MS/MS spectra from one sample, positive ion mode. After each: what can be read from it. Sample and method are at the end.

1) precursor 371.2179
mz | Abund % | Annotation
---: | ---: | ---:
371.2175 | 38 | precursor
335.1943 | 13 | 
300.1797 | 14 | C15H26NO5+ (loss of C3H5NO)
282.1682 | 12 | 
186.0751 | 10 | C8H12NO4+
165.1270 | 13 | C11H17O+
147.0649 | 100 | C6H11O4+
142.0859 | 12 | C7H12NO2+
141.0917 | 8 | C8H13O2+
141.0655 | 18 | C6H9N2O2+
129.0543 | 77 | C6H9O3+
123.0803 | 17 | C8H11O+
113.0959 | 7 | C7H13O+
111.0438 | 43 | C6H7O2+
101.0596 | 58 | C5H9O2+
97.1010 | 58 | C7H13+
95.0854 | 13 | C7H11+
90.0548 | 15 | C3H8NO2+
71.0855 | 20 | C5H11+
69.0699 | 15 | C5H9+
57.0701 | 27 | C4H9+
55.0546 | 20 | C4H7+
Best ion formula, uncertain: C18H31N2O6+. This ion alone may not settle the call. Estimated probability 0.57. Observed at 33 s.

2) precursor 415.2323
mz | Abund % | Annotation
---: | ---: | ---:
415.2314 | 2 | precursor
330.1780 | 8 | 
312.1702 | 27 | C18H22N3O2+
256.1803 | 6 | C16H22N3+
238.1543 | 5 | C12H20N3O2+
217.0963 | 6 | C12H13N2O2+
189.1022 | 5 | C11H13N2O+
177.1121 | 6 | 
171.1488 | 10 | C9H19N2O+
133.0857 | 37 | 
132.0803 | 3 | 
119.0856 | 4 | C9H11+
89.0596 | 100 | 
87.0440 | 6 | C4H7O2+
86.0964 | 2 | 
58.0653 | 35 | C3H8N+
Tentatively Tentoxin, CC(C)CC1NC(=O)C(C)N(C)C(=O)CNC(=O)C(=Cc2ccccc2)N(C)C1=O or a related isomer (C22H30N4O4, [M+H]+). A better scan would help confirm this. Estimated probability 0.51. Observed at 173 s.
Candidates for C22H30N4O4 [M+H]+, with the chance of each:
  Tentoxin, CC(C)CC1NC(=O)C(C)N(C)C(=O)CNC(=O)C(=Cc2ccccc2)N(C)C1=O, p=0.51
  something else, p=0.49

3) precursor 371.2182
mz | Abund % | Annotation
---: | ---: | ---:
371.2184 | 20 | precursor
355.1973 | 9 | 
335.1946 | 10 | C18H27N2O4+ (loss of 2 H2O)
165.1266 | 19 | C11H17O+
147.0648 | 100 | C6H11O4+
142.0858 | 11 | C7H12NO2+
141.0655 | 12 | C6H9N2O2+
133.0853 | 12 | C6H13O3+
129.0544 | 82 | C6H9O3+
123.0801 | 25 | C8H11O+
117.0544 | 92 | C5H9O3+
113.0958 | 9 | C7H13O+
111.0436 | 51 | C6H7O2+
103.0389 | 6 | C4H7O3+
101.0596 | 65 | C5H9O2+
97.1009 | 42 | C7H13+
89.0595 | 44 | C4H9O2+
71.0854 | 35 | C5H11+
69.0697 | 8 | C5H9+
59.0493 | 23 | C3H7O+
57.0701 | 27 | C4H9+
55.0545 | 29 | C4H7+
Best ion formula, uncertain: C18H31N2O6+. This ion alone may not settle the call. Estimated probability 0.65. Observed at 177 s.

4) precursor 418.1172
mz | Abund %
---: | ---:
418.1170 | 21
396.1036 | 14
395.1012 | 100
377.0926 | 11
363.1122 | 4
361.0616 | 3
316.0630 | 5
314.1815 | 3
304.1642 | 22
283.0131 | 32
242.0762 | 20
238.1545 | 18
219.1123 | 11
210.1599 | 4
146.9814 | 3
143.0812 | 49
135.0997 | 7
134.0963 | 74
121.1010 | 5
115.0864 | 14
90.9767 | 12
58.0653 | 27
Small ions: 143.0812 C6H11N2O2+, 134.0963 C9H12N+, 115.0864 C5H11N2O+, 58.0653 C3H8N+. Observed at 263 s.

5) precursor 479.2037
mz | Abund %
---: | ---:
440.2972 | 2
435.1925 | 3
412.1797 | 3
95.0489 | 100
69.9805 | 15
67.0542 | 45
Small ions: 95.0489 C6H7O+, 67.0542 C5H7+. Observed at 332 s.

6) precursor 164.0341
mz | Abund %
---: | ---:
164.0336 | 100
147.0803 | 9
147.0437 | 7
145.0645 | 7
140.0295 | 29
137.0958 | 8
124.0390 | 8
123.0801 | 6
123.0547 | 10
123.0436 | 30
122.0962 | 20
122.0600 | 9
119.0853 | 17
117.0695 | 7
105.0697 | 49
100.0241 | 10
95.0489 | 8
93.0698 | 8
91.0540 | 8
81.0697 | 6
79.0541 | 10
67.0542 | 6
Small ions: 124.0390 C6H6NO2+. Observed at 335 s.

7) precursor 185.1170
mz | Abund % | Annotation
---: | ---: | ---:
185.1168 | 83 | precursor
168.0733 | 17 | 
167.1062 | 63 | C10H15O2+ (loss of H2O)
167.0699 | 45 | 
166.0855 | 18 | 
149.0957 | 22 | C10H13O+ (loss of 2 H2O)
140.0786 | 22 | 
139.0751 | 79 | C8H11O2+ (loss of C2H6O)
126.0627 | 15 | 
125.0594 | 71 | C7H9O2+ (loss of C3H8O)
123.1166 | 33 | C9H15+ (loss of CH2O3)
121.1009 | 95 | C9H13+ (loss of CH2O2 + H2O)
102.0911 | 37 | 
102.0548 | 33 | 
97.0646 | 14 | C6H9O+ (loss of C4H8O2)
93.0697 | 29 | C7H9+ (loss of C3H8O3)
85.0282 | 19 | C4H5O2+
84.9595 | 12 | 
81.0697 | 100 | C6H9+
79.0541 | 13 | C6H7+
67.0542 | 28 | C5H7+
57.0700 | 36 | C4H9+
C10H17O3+; most likely C10H16O3 as [M+H]+. No structure assigned. Estimated probability 0.88. Observed at 372 s.

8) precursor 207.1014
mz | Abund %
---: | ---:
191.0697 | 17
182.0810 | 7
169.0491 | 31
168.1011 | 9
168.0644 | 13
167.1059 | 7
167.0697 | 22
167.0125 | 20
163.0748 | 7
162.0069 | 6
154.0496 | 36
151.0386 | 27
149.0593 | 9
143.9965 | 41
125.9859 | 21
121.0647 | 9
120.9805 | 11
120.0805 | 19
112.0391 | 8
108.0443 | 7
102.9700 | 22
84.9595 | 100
Likely calcium adduct ion: CaC6H19N2O3+. Estimated probability 0.65. Observed at 404 s.

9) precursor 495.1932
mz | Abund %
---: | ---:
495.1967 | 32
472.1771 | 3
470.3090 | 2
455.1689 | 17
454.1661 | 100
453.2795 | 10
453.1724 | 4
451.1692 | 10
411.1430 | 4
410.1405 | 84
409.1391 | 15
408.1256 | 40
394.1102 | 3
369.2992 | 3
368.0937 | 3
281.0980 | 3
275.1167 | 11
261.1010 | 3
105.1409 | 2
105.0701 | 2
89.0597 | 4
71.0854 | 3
Formula candidates: C27H31N2O5S+ (score 0.13, explains 70%). Observed at 438 s.

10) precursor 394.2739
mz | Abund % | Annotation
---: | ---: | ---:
394.2729 | 100 | precursor
363.2311 | 2 | 
338.2108 | 2 | 
337.2034 | 2 | 
267.1743 | 3 | 
265.1583 | 3 | C19H21O+
225.1633 | 15 | C17H21+
213.1633 | 20 | C16H21+
199.1479 | 4 | C15H19+
196.1331 | 5 | C11H18NO2+
183.1204 | 5 | 
182.1172 | 72 | C10H16NO2+
171.1163 | 2 | 
170.1172 | 9 | C9H16NO2+
168.1016 | 4 | C9H14NO2+
157.1006 | 2 | 
155.0852 | 3 | C12H11+
143.0852 | 12 | C11H11+
126.0547 | 2 | 
95.0853 | 2 | 
69.0699 | 2 | 
57.0701 | 2 | 
Best ion formula, uncertain: C26H36NO2+. Estimated probability 0.64. Observed at 560 s.

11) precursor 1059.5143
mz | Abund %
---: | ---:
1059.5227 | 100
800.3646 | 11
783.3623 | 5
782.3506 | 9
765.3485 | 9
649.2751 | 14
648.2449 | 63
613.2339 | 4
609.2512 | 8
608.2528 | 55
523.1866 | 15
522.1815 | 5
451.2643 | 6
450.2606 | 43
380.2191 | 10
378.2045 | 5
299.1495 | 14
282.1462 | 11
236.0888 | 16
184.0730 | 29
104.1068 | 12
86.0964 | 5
Small ions: 104.1068 C5H14NO+, 86.0964 C5H12N+. Observed at 562 s.

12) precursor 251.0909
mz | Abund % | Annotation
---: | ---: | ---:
251.0909 | 100 | precursor
234.0835 | 3 | 
233.0803 | 45 | C13H13O4+ (loss of H2O)
209.0799 | 1 | 
205.0854 | 2 | C12H13O3+ (loss of CH2O2)
191.0696 | 1 | 
117.0908 | 2 | 
59.0493 | 11 | C3H7O+
[M+H]+ of C13H14O5, probably Citrinin, CC1=C2C(=COC(C)C2C)C(=O)C(C(=O)O)=C1O. Class: Benzopyrans. Estimated probability 0.84. Observed at 607 s.
Candidates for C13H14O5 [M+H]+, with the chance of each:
  Citrinin, CC1=C2C(=COC(C)C2C)C(=O)C(C(=O)O)=C1O, p=0.84
  something else, p=0.16

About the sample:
Instrument: Q Exactive
Study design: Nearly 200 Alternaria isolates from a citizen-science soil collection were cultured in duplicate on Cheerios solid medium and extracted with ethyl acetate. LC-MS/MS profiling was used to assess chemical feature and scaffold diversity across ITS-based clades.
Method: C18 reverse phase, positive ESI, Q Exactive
Run type: blank
Dataset: Chemical and Genetic Fungal Diversity
Tags: LCMS, ALTERNARIA
